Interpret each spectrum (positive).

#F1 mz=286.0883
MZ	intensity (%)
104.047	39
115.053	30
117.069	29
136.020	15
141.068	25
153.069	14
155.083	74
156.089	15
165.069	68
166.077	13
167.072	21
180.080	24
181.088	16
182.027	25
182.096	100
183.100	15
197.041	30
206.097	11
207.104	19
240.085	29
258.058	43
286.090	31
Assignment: Ranked ion formulas (unconfirmed): C16H16NO2S+, score 0.83. The first would be C16H15NO2S as [M+H]+. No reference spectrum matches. Elutes at 424 s.

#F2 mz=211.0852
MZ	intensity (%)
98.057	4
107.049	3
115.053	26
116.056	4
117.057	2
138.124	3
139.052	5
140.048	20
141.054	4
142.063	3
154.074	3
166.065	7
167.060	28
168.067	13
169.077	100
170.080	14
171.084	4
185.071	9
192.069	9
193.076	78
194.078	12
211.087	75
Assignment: [M+H]+ of C13H10N2O: 1-acetyl beta carboline, CC(=O)c1nccc2c1[nH]c1ccccc12. Likely class: Harmala alkaloids. Estimated probability 0.92. Elutes at 424 s.
Structure candidates for C13H10N2O [M+H]+, most likely first: 1-acetyl beta carboline, CC(=O)c1nccc2c1[nH]c1ccccc12, p=92%; none of these, p=8%

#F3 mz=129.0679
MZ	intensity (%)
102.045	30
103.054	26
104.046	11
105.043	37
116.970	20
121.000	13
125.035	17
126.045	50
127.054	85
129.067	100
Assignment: Best ion formula, uncertain: C10H9+. This scan alone may not settle the call. Elutes at 430 s.

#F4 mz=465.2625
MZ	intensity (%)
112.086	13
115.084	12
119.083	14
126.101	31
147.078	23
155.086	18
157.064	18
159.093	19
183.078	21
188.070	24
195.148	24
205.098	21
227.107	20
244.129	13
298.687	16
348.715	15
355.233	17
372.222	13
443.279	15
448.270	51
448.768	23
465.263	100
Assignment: By mass alone: 115.084 C5H11N2O+. No formula scored well. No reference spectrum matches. Elutes at 437 s.

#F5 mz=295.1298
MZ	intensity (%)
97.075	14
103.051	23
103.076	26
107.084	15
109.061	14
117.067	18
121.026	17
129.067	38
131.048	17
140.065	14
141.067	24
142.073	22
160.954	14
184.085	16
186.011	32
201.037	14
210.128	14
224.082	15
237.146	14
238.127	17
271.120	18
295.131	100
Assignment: Ion formula C17H20NaO3+; adduct and structure open. This ion alone may not settle the call. Elutes at 441 s.

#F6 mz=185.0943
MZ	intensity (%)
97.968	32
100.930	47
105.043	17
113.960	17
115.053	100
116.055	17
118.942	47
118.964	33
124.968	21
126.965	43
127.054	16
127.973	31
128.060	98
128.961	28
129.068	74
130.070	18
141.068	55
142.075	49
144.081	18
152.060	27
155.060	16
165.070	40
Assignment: Best ion formula, uncertain: C13H13O+. Some main peaks are unassigned, so the spectrum may be mixed. Elutes at 446 s.

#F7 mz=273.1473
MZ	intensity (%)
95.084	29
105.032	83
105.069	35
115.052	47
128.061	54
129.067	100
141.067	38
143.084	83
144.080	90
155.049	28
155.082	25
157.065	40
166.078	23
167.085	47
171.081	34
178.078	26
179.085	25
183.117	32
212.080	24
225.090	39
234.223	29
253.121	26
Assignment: Best ion formula, uncertain: C17H21O3+. Estimated probability 0.67. Elutes at 447 s.

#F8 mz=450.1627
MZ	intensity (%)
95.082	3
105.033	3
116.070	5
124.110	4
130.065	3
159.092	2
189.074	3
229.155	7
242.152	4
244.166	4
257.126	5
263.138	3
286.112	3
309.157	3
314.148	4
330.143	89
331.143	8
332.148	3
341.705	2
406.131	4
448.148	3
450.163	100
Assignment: Likely formula C22H25N3O6 ([M+Na]+, ion C22H25N3NaO6+). This ion alone may not settle the call. Estimated probability 0.75. Elutes at 453 s.

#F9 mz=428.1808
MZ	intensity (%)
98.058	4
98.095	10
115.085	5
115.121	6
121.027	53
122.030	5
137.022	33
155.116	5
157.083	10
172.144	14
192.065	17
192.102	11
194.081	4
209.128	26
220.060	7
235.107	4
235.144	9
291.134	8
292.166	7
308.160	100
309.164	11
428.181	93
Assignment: Likely formula C22H25N3O6 ([M+H]+, ion C22H26N3O6+). Likely class: Benzene and substituted derivatives. Estimated probability 0.81. Elutes at 455 s.
Structure candidates for C22H25N3O6 [M+H]+, most likely first: CC1OC(c2cccc(O)c2O)=NC1C(=O)NCCCCNC(=O)c1ccccc1O (in silico), p=20%; none of these, p=80%

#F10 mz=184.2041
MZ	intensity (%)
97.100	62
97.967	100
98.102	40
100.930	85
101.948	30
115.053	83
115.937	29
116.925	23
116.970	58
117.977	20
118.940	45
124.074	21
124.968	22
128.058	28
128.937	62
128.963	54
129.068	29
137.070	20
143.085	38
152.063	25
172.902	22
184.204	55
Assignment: By mass alone: 97.100 C7H13+. No formula scored well. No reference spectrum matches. Elutes at 465 s.

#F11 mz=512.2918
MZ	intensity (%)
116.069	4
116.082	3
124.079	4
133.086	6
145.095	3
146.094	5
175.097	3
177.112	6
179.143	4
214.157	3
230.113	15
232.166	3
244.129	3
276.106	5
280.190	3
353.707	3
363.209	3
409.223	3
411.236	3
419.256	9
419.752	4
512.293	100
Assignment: By mass alone: 145.095 C6H13N2O2+, 116.069 C5H10NO2+. No formula scored well. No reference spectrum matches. Elutes at 468 s.

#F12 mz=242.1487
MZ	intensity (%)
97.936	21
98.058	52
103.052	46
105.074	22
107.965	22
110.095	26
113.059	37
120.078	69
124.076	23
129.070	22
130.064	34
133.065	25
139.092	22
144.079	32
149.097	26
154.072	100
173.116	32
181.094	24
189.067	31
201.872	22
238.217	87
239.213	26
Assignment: By mass alone: 124.076 C7H10NO+. No formula scored well. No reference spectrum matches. Elutes at 489 s.

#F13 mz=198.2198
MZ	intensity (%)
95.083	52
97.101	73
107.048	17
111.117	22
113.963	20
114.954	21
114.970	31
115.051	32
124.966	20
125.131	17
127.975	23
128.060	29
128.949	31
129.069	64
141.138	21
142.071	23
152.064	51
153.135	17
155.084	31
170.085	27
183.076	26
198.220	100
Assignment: Ion formula C13H28N+; adduct and structure open. This scan alone may not settle the call. Some main peaks are unassigned, so the spectrum may be mixed. Elutes at 494 s.

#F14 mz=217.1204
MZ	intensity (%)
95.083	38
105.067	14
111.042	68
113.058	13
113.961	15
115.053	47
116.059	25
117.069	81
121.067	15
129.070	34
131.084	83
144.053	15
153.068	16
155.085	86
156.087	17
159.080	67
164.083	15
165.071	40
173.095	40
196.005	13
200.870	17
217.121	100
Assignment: Best ion formula, uncertain: C14H17O2+. Estimated probability 0.68. Elutes at 500 s.
Structure candidates for C14H16O2 [M+H]+, most likely first: Acylfulvene, CC1=CC2=C(C)C3(CC3)C(C)(O)C(=O)C2=C1, p=21%; C=C1CC=CC2(C)CC3OC(=O)C=C3CC12, p=10%; C=C1C(=O)OC2C1C=C(C)C1CCC(=C)C12, p=4%; none of these, p=65%

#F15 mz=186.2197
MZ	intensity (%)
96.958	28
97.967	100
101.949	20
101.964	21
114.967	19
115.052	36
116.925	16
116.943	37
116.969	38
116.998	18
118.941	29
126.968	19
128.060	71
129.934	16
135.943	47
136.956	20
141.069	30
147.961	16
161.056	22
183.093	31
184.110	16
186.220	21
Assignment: Best ion formula, uncertain: C12H28N+. This scan alone may not settle the call. Some main peaks are unassigned, so the spectrum may be mixed. Elutes at 502 s.

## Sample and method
Species: Photorhabdus
Mass spectrometer: impact
Study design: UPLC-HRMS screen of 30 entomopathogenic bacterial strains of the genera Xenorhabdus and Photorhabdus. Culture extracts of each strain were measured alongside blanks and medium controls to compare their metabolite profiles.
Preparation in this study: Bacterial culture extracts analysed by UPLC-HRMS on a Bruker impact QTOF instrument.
Study: Xenorhabdus Photorhabdus GoetheUni
MassIVE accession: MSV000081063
